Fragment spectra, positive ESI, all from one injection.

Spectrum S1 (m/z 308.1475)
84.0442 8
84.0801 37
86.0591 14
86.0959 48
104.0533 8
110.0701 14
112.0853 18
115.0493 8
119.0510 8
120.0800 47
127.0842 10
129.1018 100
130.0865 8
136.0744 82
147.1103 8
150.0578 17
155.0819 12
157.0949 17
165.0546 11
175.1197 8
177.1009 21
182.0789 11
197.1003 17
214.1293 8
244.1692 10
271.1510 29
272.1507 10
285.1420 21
Best ion formula, uncertain: C16H22NO5+. This scan alone may not settle the call. Observed at 43 s.

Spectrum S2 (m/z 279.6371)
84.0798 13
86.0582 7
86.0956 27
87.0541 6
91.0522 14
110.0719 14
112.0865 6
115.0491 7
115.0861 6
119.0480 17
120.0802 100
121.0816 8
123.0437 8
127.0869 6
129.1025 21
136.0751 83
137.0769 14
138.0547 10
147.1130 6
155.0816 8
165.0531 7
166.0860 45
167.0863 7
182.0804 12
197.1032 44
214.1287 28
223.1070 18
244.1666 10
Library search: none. No formula scored well. Observed at 43 s.

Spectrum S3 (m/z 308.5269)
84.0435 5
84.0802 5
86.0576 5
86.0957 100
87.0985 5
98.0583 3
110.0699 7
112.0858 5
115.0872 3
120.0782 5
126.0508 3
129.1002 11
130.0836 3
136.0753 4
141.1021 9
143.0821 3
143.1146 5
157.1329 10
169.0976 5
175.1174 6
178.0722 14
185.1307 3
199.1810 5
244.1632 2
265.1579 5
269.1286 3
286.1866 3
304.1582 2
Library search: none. No formula scored well. Fragments with one fitting formula: 86.0957 C5H12N+, 84.0802 C5H10N+. Possible markers: 86.0957 (leucine or isoleucine immonium). Observed at 80 s.

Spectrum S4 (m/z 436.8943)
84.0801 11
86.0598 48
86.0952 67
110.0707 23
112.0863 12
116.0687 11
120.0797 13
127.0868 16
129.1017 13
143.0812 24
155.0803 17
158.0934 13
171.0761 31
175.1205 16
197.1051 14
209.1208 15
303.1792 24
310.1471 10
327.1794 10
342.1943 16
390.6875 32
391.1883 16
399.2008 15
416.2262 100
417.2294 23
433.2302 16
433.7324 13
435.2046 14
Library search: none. No formula scored well. Fragments with one fitting formula: 127.0868 C6H11N2O+, 86.0952 C5H12N+, 86.0598 C4H8NO+, 84.0801 C5H10N+. Possible markers: 86.0952 (leucine or isoleucine immonium). Observed at 81 s.

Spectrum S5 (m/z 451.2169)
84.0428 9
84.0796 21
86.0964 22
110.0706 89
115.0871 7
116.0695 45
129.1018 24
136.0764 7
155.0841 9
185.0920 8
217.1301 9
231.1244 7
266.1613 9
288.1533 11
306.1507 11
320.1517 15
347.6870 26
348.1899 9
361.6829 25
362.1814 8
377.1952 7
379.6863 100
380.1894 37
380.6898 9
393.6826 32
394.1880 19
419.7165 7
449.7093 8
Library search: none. No formula scored well. Fragments with one fitting formula: 116.0695 C5H10NO2+, 115.0871 C5H11N2O+, 86.0964 C5H12N+, 84.0796 C5H10N+. Possible markers: 86.0964 (leucine or isoleucine immonium), 84.0796 (lysine or pipecolate immonium). Observed at 88 s.

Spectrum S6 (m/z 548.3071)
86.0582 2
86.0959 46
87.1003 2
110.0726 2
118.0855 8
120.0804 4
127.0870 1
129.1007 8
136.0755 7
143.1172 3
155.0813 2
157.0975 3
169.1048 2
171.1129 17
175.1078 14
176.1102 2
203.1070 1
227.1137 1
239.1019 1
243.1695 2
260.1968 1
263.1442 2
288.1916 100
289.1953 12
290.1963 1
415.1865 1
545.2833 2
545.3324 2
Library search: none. No formula scored well. Fragments with one fitting formula: 118.0855 C5H12NO2+, 86.0959 C5H12N+. Possible markers: 86.0959 (leucine or isoleucine immonium). Observed at 94 s.

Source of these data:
Species named by the depositors: Homo sapiens
Acquired on: maXis
Preparation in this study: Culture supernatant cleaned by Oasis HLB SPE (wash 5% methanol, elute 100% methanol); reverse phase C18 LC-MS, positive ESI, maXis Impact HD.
Sample: strain: Shigella sp. D9; medium: reinforced clostridial medium; material: culture supernatant; extract: SPE, 100% methanol elution; method: C18 reverse phase, positive ESI, maXis Impact HD; setting: aerobic
Dataset: HMP cultures full set
